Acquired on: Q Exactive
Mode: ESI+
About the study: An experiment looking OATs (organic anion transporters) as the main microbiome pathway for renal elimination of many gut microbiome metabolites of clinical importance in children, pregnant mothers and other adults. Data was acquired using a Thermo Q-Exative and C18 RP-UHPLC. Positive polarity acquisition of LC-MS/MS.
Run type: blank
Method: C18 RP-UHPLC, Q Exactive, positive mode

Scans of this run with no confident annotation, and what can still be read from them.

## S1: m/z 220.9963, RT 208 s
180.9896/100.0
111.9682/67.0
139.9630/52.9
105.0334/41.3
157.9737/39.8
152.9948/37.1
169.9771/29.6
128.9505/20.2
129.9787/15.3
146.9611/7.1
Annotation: Probably not a sample metabolite as such: calcium adduct ion, CaC6H8NO4Na+. (p = 0.65)

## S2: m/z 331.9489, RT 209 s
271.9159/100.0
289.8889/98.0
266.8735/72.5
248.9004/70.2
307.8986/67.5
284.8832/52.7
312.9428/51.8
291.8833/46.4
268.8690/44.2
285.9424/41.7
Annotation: Reads as inorganic or metal-containing ion. (p = 0.80)

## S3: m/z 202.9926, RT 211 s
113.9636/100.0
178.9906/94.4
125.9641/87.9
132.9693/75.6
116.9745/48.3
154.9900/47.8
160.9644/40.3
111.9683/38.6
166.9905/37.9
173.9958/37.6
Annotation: Reads as inorganic or metal-containing ion. (p = 0.80)

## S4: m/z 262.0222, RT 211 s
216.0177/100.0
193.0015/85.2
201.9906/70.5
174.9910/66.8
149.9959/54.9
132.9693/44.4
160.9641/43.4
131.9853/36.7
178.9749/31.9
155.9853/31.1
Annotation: Losses from the precursor: CH2O2 to 216.0177. Ranked ion formulas (unconfirmed): C8H9ClN3O5+, score 0.59. Top candidate: [M+H]+ of C8H8ClN3O5.

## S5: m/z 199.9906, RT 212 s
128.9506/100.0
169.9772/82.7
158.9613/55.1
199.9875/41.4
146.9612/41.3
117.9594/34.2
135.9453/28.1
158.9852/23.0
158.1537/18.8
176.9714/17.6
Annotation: Reads as inorganic or metal-containing ion. (p = 0.80)

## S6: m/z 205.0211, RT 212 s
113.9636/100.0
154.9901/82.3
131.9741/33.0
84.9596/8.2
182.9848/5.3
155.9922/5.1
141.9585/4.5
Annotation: Reads as inorganic or metal-containing ion. (p = 0.80)

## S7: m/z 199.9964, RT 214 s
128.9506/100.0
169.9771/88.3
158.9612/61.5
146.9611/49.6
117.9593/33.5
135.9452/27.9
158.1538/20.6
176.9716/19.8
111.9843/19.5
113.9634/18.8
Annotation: Reads as inorganic or metal-containing ion. (p = 0.80)

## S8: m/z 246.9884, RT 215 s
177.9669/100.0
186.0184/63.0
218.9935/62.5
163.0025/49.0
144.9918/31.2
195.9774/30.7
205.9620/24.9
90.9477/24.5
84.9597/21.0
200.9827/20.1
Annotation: Reads as inorganic or metal-containing ion. (p = 0.80)

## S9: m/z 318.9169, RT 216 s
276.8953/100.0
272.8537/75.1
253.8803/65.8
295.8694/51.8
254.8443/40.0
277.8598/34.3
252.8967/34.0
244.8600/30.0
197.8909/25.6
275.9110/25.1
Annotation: Reads as inorganic or metal-containing ion. (p = 0.65)

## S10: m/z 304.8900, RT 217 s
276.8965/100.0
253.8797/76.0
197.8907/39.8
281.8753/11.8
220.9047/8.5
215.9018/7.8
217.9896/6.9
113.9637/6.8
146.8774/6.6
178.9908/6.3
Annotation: Reads as inorganic or metal-containing ion. (p = 0.80)

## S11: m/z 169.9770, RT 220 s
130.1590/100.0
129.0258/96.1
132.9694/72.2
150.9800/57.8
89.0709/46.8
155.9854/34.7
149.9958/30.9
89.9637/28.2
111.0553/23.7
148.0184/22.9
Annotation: Unassigned.

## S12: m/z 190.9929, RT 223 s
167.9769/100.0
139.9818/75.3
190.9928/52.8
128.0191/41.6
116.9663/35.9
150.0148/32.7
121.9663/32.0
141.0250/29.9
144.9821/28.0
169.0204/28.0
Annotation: Reads as inorganic or metal-containing ion. This scan alone may not settle the call. (p = 0.78)

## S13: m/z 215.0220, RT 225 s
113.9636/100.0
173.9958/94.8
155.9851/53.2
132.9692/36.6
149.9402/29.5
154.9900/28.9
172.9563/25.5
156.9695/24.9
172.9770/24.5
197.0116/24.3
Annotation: Reads as inorganic or metal-containing ion. (p = 0.80)

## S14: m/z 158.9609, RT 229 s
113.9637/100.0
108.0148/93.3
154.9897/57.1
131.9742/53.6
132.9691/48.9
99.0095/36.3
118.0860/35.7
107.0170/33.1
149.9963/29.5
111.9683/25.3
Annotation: No annotation.

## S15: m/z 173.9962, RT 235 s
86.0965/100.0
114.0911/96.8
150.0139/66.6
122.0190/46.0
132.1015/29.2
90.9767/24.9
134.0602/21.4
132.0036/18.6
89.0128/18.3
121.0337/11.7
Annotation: No annotation.

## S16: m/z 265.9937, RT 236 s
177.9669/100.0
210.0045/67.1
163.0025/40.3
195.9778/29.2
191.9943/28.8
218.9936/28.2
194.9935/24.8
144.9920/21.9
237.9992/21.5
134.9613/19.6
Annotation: Losses from the precursor: CO to 237.9992, C2H2O3 to 191.9943.

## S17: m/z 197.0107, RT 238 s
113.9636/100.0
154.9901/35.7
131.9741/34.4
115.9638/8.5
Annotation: Reads as inorganic or metal-containing ion. (p = 0.80)

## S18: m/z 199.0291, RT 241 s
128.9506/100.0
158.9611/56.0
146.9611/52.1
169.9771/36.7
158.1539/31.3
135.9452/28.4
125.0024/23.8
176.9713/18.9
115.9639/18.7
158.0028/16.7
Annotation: Reads as inorganic or metal-containing ion. (p = 0.80)

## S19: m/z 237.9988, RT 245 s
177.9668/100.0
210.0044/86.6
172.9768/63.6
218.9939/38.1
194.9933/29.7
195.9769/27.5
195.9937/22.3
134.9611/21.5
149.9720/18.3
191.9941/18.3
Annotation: Reads as inorganic or metal-containing ion. (p = 0.80)

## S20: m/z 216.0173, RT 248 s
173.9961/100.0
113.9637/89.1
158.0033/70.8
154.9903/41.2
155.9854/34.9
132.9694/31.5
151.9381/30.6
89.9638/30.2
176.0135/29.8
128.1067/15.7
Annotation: Reads as inorganic or metal-containing ion. (p = 0.80)

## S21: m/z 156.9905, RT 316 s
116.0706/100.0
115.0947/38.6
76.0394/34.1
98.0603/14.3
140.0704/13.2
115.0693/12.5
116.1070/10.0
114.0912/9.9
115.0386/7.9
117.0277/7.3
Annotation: Unknown.

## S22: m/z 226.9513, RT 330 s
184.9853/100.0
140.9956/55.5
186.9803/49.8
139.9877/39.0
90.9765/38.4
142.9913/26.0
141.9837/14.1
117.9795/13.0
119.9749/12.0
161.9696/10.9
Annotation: Reads as inorganic or metal-containing ion. (p = 0.80)

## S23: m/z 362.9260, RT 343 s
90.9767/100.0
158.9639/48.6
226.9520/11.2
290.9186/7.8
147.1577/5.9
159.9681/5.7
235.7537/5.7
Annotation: Probably not a sample metabolite as such: salt cluster ion, C5H5O10Na6+. (p = 0.94)

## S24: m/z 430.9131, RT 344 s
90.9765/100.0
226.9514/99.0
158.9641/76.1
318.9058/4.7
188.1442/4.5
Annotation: Reads as inorganic or metal-containing ion. (p = 0.80)

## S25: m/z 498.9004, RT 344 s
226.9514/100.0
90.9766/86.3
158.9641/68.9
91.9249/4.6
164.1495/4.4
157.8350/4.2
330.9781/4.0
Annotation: Probably not a sample metabolite as such: salt cluster ion, C7H3O10F6Na6+. (p = 0.96)

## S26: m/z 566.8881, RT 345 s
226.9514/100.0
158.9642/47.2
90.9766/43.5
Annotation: Reads as inorganic or metal-containing ion. (p = 0.80)

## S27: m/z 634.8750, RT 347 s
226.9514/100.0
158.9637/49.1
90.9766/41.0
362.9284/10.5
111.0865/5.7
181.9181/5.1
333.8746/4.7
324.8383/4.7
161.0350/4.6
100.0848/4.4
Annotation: Reads as inorganic or metal-containing ion. (p = 0.80)

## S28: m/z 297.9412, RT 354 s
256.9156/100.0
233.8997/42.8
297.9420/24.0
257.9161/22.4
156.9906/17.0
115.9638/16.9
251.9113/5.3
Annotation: Reads as inorganic or metal-containing ion. (p = 0.80)

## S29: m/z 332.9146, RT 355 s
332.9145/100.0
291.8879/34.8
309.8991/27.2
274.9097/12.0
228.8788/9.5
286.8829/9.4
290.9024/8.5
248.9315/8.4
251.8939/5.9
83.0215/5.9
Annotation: Reads as inorganic or metal-containing ion. (p = 0.80)

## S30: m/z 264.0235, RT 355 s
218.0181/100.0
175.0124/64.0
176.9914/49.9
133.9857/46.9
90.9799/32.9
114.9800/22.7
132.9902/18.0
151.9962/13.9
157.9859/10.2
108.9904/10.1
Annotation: Losses from the precursor: CH2O2 to 218.0181. Ranked ion formulas (unconfirmed): C6H12NNaO7P+, score 0.10.

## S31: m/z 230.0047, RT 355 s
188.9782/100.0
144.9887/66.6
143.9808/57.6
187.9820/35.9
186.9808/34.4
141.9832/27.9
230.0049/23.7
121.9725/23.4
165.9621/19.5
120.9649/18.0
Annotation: Reads as inorganic or metal-containing ion. (p = 0.80)

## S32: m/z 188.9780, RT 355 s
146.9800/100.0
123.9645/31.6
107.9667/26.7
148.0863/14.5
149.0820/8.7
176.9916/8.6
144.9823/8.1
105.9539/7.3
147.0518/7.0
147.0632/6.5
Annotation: Reads as inorganic or metal-containing ion. (p = 0.80)

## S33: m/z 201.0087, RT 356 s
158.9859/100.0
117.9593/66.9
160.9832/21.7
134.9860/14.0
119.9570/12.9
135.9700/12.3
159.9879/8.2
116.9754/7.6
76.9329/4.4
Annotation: Reads as inorganic or metal-containing ion. (p = 0.80)

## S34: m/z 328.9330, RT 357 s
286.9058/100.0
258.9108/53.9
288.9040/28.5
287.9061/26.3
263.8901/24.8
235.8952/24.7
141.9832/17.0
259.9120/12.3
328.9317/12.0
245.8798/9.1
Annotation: Reads as inorganic or metal-containing ion. (p = 0.80)
